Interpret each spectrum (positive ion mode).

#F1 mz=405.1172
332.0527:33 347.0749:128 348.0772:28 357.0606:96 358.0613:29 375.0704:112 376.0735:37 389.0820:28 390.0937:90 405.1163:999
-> Tentatively 5,7-Dihydroxy-3,6,8,3',4'-pentamethoxyflavone, COc1ccc(-c2oc3c(OC)c(O)c(OC)c(O)c3c(=O)c2OC)cc1OC or a related isomer (C20H20O9, [M+H]+). Observed at 359 s.
Peak assignments: m/z 405.1163 C20H21O9+ (precursor) | m/z 389.0820 C19H17O9+ loss of CH4 | m/z 375.0704 C18H15O9+ loss of C2H6 | m/z 357.0606 C18H13O8+ loss of C2H8O | m/z 347.0749 C17H15O8+ loss of C3H6O
Candidates for C20H20O9 [M+H]+, with the chance of each: COc1ccc(-c2oc3c(OC)c(OC)c(O)c(O)c3c(=O)c2OC)cc1OC 0.16 | 5,7-Dihydroxy-3,6,8,3',4'-pentamethoxyflavone, COc1ccc(-c2oc3c(OC)c(O)c(OC)c(O)c3c(=O)c2OC)cc1OC 0.11 | 3,5-dihydroxy-6,7,8,3',4'-pentamethoxyflavone, COc1ccc(-c2oc3c(OC)c(OC)c(OC)c(O)c3c(=O)c2O)cc1OC 0.04 | not listed 0.69

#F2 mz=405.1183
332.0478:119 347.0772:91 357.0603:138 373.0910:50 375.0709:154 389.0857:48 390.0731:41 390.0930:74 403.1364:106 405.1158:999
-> C20H21O9+; most likely C20H20O9 as [M+H]+. No structure assigned. Observed at 360 s.

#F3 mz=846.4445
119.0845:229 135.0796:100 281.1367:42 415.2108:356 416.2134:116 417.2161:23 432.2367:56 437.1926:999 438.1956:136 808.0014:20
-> Best ion formula, uncertain: C48H64NO12+. Another ion of the same compound would help confirm this. Observed at 368 s.
Peak assignments: m/z 432.2367 C24H34NO6+ | m/z 415.2108 C24H31O6+ | m/z 281.1367 C15H21O5+ | m/z 135.0796 C9H11O+ | m/z 119.0845 C9H11+

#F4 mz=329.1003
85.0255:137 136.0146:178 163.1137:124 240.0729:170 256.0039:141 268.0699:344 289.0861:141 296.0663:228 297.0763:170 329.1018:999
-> Best ion formula, uncertain: C18H17O6+. Observed at 370 s.

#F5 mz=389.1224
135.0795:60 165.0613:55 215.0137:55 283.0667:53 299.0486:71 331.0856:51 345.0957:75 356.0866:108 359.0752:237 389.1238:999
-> Composition C20H21O8+; not identified further. A better scan would help confirm this. Observed at 371 s.

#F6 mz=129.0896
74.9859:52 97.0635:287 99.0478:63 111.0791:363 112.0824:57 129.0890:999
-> Neutral losses: H2O to 111.0791, CH4O to 97.0635. Formula: undetermined. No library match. Observed at 373 s.

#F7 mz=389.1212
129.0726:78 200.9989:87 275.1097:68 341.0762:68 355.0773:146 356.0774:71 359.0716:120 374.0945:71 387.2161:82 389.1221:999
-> Best ion formula, uncertain: C20H21O8+. A better scan would help confirm this. Observed at 374 s.

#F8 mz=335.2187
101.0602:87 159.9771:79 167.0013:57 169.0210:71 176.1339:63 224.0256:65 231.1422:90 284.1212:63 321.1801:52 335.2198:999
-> Best ion formula, uncertain: C18H32NaO4+. A better scan would help confirm this. Observed at 374 s.

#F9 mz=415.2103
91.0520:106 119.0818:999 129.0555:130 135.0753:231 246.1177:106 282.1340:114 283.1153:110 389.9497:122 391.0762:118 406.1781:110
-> Best ion formula, uncertain: C24H31O6+. A better scan would help confirm this. Some main peaks are unassigned, so the spectrum may be mixed. Observed at 377 s.

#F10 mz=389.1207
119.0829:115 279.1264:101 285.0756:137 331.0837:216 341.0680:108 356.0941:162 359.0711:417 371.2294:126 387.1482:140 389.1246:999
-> Best ion formula, uncertain: C20H21O8+. A better scan would help confirm this. Observed at 379 s.

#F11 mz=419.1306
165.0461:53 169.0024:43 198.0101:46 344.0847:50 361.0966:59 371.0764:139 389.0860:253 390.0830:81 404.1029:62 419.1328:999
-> Best ion formula, uncertain: C21H23O9+. Likely class: Flavonoids. Observed at 380 s.
Peak assignments: m/z 419.1328 C21H23O9+ (precursor) | m/z 389.0860 C19H17O9+ loss of C2H6 | m/z 371.0764 C19H15O8+ loss of C2H8O
Candidates for C21H22O9 [M+H]+, with the chance of each: COc1ccc(-c2oc3c(OC)c(OC)c(OC)c(O)c3c(=O)c2OC)cc1OC 0.10 | Natsudaidain, COc1ccc(-c2oc3c(OC)c(OC)c(OC)c(OC)c3c(=O)c2O)cc1OC 0.03 | not listed 0.87

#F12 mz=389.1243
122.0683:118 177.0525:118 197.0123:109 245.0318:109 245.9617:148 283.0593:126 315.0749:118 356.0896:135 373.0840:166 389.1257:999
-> Best ion formula, uncertain: C20H21O8+. A better scan would help confirm this. Observed at 381 s.

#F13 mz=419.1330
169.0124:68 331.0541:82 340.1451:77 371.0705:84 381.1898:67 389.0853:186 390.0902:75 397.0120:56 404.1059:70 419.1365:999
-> Composition C21H23O9+; not identified further. Observed at 382 s.

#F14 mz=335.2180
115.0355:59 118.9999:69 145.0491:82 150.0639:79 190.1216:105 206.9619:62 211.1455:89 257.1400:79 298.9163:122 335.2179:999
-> Best ion formula, uncertain: C18H32NaO4+. A better scan would help confirm this. Observed at 383 s.

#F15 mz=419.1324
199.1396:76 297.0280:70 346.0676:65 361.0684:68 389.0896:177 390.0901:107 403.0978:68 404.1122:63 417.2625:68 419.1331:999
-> Best ion formula, uncertain: C21H23O9+. Observed at 383 s.

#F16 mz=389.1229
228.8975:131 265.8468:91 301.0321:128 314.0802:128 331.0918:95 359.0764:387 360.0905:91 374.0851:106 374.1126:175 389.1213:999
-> Best ion formula, uncertain: C20H21O8+. A better scan would help confirm this. Observed at 383 s.

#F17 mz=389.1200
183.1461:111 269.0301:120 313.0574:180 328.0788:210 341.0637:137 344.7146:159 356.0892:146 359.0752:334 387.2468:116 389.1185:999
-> Best ion formula, uncertain: C20H21O8+. A better scan would help confirm this. Observed at 384 s.

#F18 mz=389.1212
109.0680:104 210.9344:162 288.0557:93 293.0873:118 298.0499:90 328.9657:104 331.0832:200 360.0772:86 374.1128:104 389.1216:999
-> Best ion formula, uncertain: C20H21O8+. A better scan would help confirm this. Observed at 385 s.

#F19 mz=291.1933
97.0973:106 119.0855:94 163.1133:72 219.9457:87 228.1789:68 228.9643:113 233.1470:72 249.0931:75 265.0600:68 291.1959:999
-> Best ion formula, uncertain: C18H27O3+. A better scan would help confirm this. Observed at 387 s.

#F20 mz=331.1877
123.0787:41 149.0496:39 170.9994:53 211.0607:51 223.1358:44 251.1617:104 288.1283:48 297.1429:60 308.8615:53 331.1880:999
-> Best ion formula, uncertain: C18H28NaO4+. Another ion of the same compound would help confirm this. Observed at 388 s.

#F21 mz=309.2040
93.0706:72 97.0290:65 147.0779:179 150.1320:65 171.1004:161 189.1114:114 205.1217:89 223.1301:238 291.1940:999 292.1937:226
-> C18H29O4+; most likely C18H28O4 as [M+H]+. No structure assigned. A better scan would help confirm this. Observed at 388 s.
Peak assignments: m/z 291.1940 C18H27O3+ loss of H2O | m/z 223.1301 C13H19O3+ loss of C5H10O | m/z 205.1217 C13H17O2+ loss of C5H12O2 | m/z 189.1114 C9H17O4+ loss of C9H12 | m/z 171.1004 C9H15O3+ loss of C9H14O | m/z 97.0290 C5H5O2+ | m/z 93.0706 C7H9+

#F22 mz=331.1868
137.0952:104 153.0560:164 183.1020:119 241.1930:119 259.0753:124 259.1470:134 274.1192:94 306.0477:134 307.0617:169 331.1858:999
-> Best ion formula, uncertain: C18H28NaO4+. Another ion of the same compound would help confirm this. Observed at 390 s.

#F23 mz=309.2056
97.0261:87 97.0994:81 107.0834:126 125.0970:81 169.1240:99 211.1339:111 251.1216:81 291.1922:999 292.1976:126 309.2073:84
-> C18H29O4+; most likely C18H28O4 as [M+H]+. No structure assigned. A better scan would help confirm this. Observed at 390 s.
Peak assignments: m/z 309.2073 C18H29O4+ (precursor) | m/z 291.1922 C18H27O3+ loss of H2O | m/z 211.1339 C12H19O3+ loss of C6H10O | m/z 125.0970 C8H13O+ loss of C10H16O3 | m/z 97.0994 C7H13+

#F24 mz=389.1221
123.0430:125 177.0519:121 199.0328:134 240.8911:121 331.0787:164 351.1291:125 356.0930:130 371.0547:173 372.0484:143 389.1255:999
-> Best ion formula, uncertain: C20H21O8+. Some main peaks are unassigned, so the spectrum may be mixed. Observed at 395 s.

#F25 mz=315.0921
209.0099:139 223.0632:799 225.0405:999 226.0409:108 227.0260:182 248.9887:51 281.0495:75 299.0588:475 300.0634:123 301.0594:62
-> Reads as siloxane background ion. Observed at 397 s.

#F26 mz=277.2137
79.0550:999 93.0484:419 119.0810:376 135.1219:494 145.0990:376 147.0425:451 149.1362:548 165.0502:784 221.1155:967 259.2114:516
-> Formula: undetermined. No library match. Observed at 407 s.

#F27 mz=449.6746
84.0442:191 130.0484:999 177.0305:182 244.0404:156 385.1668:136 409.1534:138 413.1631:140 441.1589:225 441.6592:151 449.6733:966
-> Fragments with one fitting formula: 84.0442 C4H6NO+. Formula: undetermined. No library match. Observed at 412 s.

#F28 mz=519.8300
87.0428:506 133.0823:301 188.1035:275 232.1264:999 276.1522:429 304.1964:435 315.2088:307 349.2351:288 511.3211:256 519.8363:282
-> Fragments with one fitting formula: 87.0428 C4H7O2+. Formula: undetermined. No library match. Observed at 413 s.

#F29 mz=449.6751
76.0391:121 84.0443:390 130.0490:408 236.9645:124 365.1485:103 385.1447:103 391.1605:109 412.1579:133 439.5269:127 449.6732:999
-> Fragments with one fitting formula: 84.0443 C4H6NO+, 76.0391 C2H6NO2+. Formula: undetermined. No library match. Observed at 414 s.

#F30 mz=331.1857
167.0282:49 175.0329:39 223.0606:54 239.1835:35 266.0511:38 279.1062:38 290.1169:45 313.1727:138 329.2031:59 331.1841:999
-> Best ion formula, uncertain: C18H28NaO4+. Another ion of the same compound would help confirm this. Observed at 415 s.

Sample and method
Sample origin: Citrus sinensis
MS platform: maXis 4G
Extract: ethanol (100%)
Material: leaf
Project: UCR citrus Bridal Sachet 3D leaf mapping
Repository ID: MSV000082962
